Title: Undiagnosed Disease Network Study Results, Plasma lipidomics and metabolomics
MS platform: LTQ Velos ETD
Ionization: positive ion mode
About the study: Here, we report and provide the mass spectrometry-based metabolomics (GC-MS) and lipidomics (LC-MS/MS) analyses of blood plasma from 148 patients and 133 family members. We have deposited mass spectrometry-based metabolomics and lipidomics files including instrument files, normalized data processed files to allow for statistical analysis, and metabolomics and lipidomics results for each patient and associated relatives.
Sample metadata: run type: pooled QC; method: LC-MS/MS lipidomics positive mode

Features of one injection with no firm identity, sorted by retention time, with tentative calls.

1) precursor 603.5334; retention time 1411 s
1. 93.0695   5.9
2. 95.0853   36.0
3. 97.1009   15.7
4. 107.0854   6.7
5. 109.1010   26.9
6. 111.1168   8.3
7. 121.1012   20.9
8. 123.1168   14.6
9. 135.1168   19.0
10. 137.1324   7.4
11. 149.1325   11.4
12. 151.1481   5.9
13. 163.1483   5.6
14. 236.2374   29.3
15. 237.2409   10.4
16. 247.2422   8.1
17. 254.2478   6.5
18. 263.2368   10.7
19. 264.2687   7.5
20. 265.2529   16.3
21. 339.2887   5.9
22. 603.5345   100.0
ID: Ion C39H71O4+, likely [M+H-H2O]+ of C39H72O5; structure open.
Peak formulas, by exact mass: 93.0695: C7H9+; 95.0853: C7H11+; 97.1009: C7H13+; 107.0854: C8H11+; 109.1010: C8H13+; 111.1168: C8H15+; 121.1012: C9H13+; 123.1168: C9H15+; 135.1168: C10H15+; 137.1324: C10H17+; 149.1325: C11H17+; 151.1481: C11H19+; 163.1483: C12H19+; 247.2422: C18H31+; 263.2368: C18H31O+; 265.2529: C18H33O+; 339.2887: C21H39O3+; 603.5345: precursor

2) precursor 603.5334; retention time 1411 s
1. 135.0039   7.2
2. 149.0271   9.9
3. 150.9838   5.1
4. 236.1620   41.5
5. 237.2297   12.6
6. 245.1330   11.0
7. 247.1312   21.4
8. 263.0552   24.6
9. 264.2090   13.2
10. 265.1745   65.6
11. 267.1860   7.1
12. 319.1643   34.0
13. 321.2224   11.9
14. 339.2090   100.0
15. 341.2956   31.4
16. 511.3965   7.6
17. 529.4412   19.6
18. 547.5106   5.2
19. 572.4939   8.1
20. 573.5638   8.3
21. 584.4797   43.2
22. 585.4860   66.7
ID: Ion formula C39H71O4+; adduct and structure open. A better scan would help confirm this. Much of the strong signal is not assigned to this ion.

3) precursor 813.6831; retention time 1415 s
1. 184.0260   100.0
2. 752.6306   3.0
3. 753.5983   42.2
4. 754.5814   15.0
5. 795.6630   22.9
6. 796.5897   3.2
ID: Best ion formula, uncertain: C47H94N2O6P+. A better scan would help confirm this.

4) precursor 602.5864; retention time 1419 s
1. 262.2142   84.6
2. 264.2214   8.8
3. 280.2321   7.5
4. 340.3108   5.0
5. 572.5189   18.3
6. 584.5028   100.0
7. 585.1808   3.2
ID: Ion formula C40H76NO2+; adduct and structure open. A better scan would help confirm this. Much of the strong signal is not assigned to this ion.

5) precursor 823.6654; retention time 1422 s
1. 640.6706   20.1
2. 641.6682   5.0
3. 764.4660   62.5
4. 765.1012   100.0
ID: Ion formula C46H93N2NaO6P+; adduct and structure open. A better scan would help confirm this. Much of the strong signal is not assigned to this ion.

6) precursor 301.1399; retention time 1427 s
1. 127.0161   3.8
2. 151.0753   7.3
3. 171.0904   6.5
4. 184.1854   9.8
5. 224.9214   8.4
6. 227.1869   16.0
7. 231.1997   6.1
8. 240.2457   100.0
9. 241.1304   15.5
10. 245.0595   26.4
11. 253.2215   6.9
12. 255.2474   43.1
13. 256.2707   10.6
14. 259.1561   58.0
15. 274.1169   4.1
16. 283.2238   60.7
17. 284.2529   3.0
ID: Ion formula C16H22NaO4+; adduct and structure open. Another ion of the same compound would help confirm this.

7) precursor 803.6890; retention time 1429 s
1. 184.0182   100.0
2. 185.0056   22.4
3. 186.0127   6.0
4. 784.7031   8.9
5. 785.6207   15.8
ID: Best ion formula, uncertain: C46H94N2O6P+. What was isolated is the M+2 isotope of that ion.

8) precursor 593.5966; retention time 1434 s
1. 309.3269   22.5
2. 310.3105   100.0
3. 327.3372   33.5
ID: Likely CCCCCCCCCCCCCCCCCC(=O)NCCNC(=O)CCCCCCCCCCCCCCCCC or a close isomer (C38H76N2O2, [M+H]+).
Ranked candidates for C38H76N2O2 [M+H]+: 0.75 CCCCCCCCCCCCCCCCCC(=O)NCCNC(=O)CCCCCCCCCCCCCCCCC; 0.25 none of these
Peak formulas, by exact mass: 309.3269: C20H41N2+; 310.3105: C20H40NO+; 327.3372: C20H43N2O+
